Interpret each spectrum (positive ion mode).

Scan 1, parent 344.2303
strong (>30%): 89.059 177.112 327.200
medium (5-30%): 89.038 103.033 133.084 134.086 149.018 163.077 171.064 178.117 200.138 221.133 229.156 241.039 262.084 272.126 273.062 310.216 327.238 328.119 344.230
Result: By mass alone: 89.059 C4H9O2+, 89.038 C7H5+. Elutes at 1.9 min.

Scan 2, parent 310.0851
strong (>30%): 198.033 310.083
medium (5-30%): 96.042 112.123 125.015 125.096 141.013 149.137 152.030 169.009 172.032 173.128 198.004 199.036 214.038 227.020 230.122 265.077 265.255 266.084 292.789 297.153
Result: Ion formula probably C15H17ClNO4+. A better scan would help confirm this. Elutes at 2.0 min.

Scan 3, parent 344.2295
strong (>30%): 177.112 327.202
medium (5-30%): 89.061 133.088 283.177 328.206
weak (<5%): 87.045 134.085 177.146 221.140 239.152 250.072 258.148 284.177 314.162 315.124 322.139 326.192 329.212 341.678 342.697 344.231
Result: Ion formula probably C14H34NO8+. A better scan would help confirm this. Elutes at 2.1 min.

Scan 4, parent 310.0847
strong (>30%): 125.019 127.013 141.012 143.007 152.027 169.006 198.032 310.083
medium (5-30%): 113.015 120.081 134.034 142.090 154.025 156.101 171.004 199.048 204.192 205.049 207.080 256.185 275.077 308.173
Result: Ion formula C15H17ClNO4+; adduct and structure open. A better scan would help confirm this. Elutes at 2.1 min.

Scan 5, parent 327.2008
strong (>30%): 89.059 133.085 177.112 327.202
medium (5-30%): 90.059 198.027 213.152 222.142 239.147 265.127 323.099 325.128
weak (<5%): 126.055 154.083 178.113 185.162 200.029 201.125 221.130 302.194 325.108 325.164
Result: Best structure, with high confidence: heptaethylene glycol, OCCOCCOCCOCCOCCOCCOCCO (C14H30O8, [M+H]+). Class: Organooxygen compounds. A better scan would help confirm this. Elutes at 2.1 min.
Fragment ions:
- 89.059 C4H9O2+ (piece *CCOCCO)
- 133.085 C6H13O3+ (piece *CCOCCOCCO)
- 239.147 C10H23O6+ (piece *OCCOCCOCCOCCOCCO)
- 265.127 C11H21O7+ (loss of C3H10O)
- 327.202 C14H31O8+ precursor
Possible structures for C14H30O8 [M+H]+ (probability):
- heptaethylene glycol, OCCOCCOCCOCCOCCOCCOCCO: 93%
- not listed: 7%

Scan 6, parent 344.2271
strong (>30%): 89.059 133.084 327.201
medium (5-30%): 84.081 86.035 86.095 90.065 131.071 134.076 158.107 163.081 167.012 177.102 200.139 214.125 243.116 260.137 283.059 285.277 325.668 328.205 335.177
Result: Tentatively heptaethylene glycol, OCCOCCOCCOCCOCCOCCOCCO (C14H30O8, [M+NH4]+). Some main peaks are unassigned, so the spectrum may be mixed. Elutes at 1.9 min.

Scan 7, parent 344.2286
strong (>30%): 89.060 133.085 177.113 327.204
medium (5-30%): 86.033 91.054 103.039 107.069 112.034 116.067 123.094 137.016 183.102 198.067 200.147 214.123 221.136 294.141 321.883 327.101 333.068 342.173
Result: Ion formula probably C14H34NO8+. A better scan would help confirm this. Elutes at 2.1 min.
Fragment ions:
- 89.060 C4H9O2+
- 91.054 C7H7+
- 103.039 C4H7O3+
- 133.085 C6H13O3+
- 177.113 C11H15NO+•

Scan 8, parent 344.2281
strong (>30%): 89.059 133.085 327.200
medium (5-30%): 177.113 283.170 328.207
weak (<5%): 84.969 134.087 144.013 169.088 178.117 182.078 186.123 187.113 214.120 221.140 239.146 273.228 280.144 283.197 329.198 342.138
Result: [M+NH4]+ of C14H30O8, probably heptaethylene glycol, OCCOCCOCCOCCOCCOCCOCCO. Class: Organooxygen compounds. A better scan would help confirm this. Elutes at 2.1 min.
Fragment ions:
- 89.059 C4H9O2+ (piece *CCOCCO)
- 133.085 C6H13O3+ (piece *CCOCCOCCO)
- 327.200 C14H31O8+ (loss of NH3)
Possible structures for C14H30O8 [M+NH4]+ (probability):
- heptaethylene glycol, OCCOCCOCCOCCOCCOCCOCCO: 89%
- not listed: 11%

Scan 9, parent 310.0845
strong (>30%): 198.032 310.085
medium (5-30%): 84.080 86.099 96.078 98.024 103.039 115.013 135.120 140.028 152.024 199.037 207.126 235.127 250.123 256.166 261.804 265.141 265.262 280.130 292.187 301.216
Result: By mass alone: 103.039 C4H7O3+, 98.024 C4H4NO2+, 84.080 C5H10N+. Elutes at 1.9 min.

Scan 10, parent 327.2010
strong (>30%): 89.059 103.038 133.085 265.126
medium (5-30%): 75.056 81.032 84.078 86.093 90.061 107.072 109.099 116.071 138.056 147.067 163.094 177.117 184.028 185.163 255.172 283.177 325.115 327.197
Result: Tentatively heptaethylene glycol, OCCOCCOCCOCCOCCOCCOCCO (C14H30O8, [M+H]+). Class: Organooxygen compounds. Elutes at 2.1 min.
Fragment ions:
- 89.059 C4H9O2+
- 103.038 C4H7O3+
- 133.085 C6H13O3+
- 265.126 C11H21O7+ (loss of C3H10O)
- 327.197 C14H31O8+ precursor
Possible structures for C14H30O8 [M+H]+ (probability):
- heptaethylene glycol, OCCOCCOCCOCCOCCOCCOCCO: 56%
- not listed: 44%

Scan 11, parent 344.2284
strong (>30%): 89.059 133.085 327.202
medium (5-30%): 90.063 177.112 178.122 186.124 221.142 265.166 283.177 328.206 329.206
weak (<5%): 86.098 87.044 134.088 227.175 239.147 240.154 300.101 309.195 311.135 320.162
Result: Ion formula probably C14H34NO8+. A better scan would help confirm this. Elutes at 2.1 min.

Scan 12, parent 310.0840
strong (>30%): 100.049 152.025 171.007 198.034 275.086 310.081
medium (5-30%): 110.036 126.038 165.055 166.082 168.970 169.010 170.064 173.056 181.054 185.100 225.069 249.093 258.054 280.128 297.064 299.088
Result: Ion formula C15H17ClNO4+; adduct and structure open. A better scan would help confirm this. Elutes at 2.1 min.

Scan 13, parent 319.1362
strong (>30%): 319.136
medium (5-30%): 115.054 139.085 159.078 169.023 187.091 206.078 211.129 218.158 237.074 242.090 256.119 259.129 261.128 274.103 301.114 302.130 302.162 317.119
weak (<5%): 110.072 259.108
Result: By mass alone: 169.023 C6H5N2O4+, 115.054 C9H7+. Elutes at 2.0 min.

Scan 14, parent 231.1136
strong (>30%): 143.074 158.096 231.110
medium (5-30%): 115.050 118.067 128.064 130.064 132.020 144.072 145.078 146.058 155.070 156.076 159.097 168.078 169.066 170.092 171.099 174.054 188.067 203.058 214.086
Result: [M+H]+ of C13H14N2O2, probably Tetrahydroharman-3-carboxylic acid, CC1NC(C(=O)O)Cc2c1[nH]c1ccccc21. Class: Harmala alkaloids. A better scan would help confirm this. Elutes at 1.9 min.
Fragment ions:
- 115.050 C4H7N2O2+
- 130.064 C9H8N+ indolylmethyl (quinolinium)
- 146.058 C9H8NO+ (loss of C4H7NO)
- 158.096 C11H12N+ (loss of C2H3NO2)
- 174.054 C10H8NO2+ (loss of C3H7N)
- 214.086 C13H12NO2+ (loss of NH3)
- 231.110 C13H15N2O2+ precursor
Possible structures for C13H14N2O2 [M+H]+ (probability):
- Tetrahydroharman-3-carboxylic acid, CC1NC(C(=O)O)Cc2c1[nH]c1ccccc21: 79%
- not listed: 21%

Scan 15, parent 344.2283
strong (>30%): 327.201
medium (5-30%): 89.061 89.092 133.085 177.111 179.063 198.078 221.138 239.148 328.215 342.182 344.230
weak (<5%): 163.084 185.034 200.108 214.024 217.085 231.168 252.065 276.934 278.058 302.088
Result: Tentatively heptaethylene glycol, OCCOCCOCCOCCOCCOCCOCCO (C14H30O8, [M+NH4]+). A better scan would help confirm this. Elutes at 1.9 min.
Fragment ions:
- 133.085 C6H13O3+
- 177.111 C8H17O4+
- 239.148 C10H23O6+
- 327.201 C14H31O8+ (loss of NH3)
- 344.230 C14H34NO8+ precursor
Possible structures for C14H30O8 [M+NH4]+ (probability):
- heptaethylene glycol, OCCOCCOCCOCCOCCOCCOCCO: 52%
- not listed: 48%

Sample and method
Sample origin: Homo sapiens
Mass spectrometer: maXis
Sample: material: feces; method: reverse phase C18, ESI positive, maXis II; extract: methanol-water (1:1); clinical group: liver cirrhosis
Dataset: twin study
